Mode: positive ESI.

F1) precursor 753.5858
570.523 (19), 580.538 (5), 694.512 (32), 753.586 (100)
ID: Best ion formula, uncertain: C41H83N2NaO6P+. tR 396 s.

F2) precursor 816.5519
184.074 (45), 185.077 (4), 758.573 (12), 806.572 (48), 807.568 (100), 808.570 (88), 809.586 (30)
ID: Best ion formula, uncertain: C45H80NNaO8P+. The call may need more than this one scan. Some main peaks are unassigned, so the spectrum may be mixed. tR 369 s.

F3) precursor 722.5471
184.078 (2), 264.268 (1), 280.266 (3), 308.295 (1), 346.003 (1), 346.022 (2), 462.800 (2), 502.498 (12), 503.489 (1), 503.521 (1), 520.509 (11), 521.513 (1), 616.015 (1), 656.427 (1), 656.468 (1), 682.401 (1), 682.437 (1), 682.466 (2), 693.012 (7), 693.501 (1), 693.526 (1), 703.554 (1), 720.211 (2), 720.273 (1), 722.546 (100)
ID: Best ion formula, uncertain: C40H78NNaO6P+. Another ion of the same compound would help confirm this. (p = 0.57). tR 355 s.
Peak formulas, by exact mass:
- 722.546 C40H78NNaO6P+ (precursor)
- 693.526 C39H75NaO6P+ (loss of CH3N)
- 280.266 C18H34NO+

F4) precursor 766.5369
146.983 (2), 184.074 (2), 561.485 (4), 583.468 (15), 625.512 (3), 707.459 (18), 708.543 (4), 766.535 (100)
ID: Ion formula C41H78NNaO8P+; adduct and structure open. tR 363 s.

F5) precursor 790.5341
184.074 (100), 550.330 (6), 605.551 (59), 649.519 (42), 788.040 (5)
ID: Best ion formula, uncertain: C45H77NO8P+. Likely class: Glycerophospholipids. (p = 0.89). tR 388 s.
Peak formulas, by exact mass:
- 605.551 C39H73O4+ (loss of C6H4NO4P)
- 550.330 C30H49NO6P+
- 184.074 C5H15NO4P+

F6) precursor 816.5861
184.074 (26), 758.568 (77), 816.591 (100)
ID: Ion C48H83NO7P+, likely [M+H]+ of C48H82NO7P; structure open. Likely class: Glycerophospholipids. This scan alone may not settle the call. (p = 0.81). tR 397 s.
Peak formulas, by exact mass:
- 816.591 C48H83NO7P+ (precursor)
- 758.568 C46H79O6P+•
- 184.074 C5H15NO4P+

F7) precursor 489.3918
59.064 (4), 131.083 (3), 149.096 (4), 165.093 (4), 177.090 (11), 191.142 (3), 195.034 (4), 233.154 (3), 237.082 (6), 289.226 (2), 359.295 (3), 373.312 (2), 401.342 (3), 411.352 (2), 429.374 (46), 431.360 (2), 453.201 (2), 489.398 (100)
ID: Best ion formula, uncertain: C31H53O4+. (p = 0.80). tR 350 s.
Peak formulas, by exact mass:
- 489.398 C31H53O4+ (precursor)
- 429.374 C29H49O2+ (loss of C2H4O2)
- 401.342 C27H45O2+ (loss of C4H8O2)
- 373.312 C25H41O2+ (loss of C6H12O2)
- 359.295 C24H39O2+ (loss of C7H14O2)
- 233.154 C15H21O2+
- 165.093 C10H13O2+
- 149.096 C10H13O+

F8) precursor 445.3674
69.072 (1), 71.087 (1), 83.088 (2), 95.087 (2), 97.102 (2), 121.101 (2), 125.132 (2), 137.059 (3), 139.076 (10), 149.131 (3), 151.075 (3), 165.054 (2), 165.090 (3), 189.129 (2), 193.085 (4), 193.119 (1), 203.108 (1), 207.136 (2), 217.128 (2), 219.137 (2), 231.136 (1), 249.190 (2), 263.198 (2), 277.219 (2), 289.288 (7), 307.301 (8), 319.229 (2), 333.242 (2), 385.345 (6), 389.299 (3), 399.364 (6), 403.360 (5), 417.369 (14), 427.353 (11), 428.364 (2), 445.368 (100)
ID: Ion formula C29H49O3+; adduct and structure open. (p = 0.98). tR 362 s.
Peak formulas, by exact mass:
- 445.368 C29H49O3+ (precursor)
- 428.364 C29H48O2+•
- 403.360 C27H47O2+ (loss of C2H2O)
- 399.364 C28H47O+ (loss of CH2O2)
- 385.345 C27H45O+ (loss of C2H4O2)
- 333.242 C21H33O3+ (loss of C8H16)
- 319.229 C20H31O3+ (loss of C9H18)
- 307.301 C21H39O+ (loss of C8H10O2)
- 289.288 C21H37+ (loss of C8H12O3)
- 277.219 C18H29O2+ (loss of C11H20O)
- 219.137 C14H19O2+
- 203.108 C13H15O2+
- 193.085 C11H13O3+
- 189.129 C13H17O+
- 165.054 C9H9O3+
- 151.075 C9H11O2+
- 139.076 C8H11O2+
- 137.059 C8H9O2+
- 125.132 C9H17+
- 121.101 C9H13+
- 97.102 C7H13+
- 95.087 C7H11+

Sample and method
Organism: Homo sapiens
Sample: material: blood plasma; clinical group: treatment-resistant depression; method: QTOF positive mode; treatment: electroconvulsive therapy; time: about 3 weeks, before tenth ECT
Data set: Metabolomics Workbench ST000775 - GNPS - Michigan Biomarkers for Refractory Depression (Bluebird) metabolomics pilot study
Tags: Metabolomics Workbench, ST000775, MS analysis
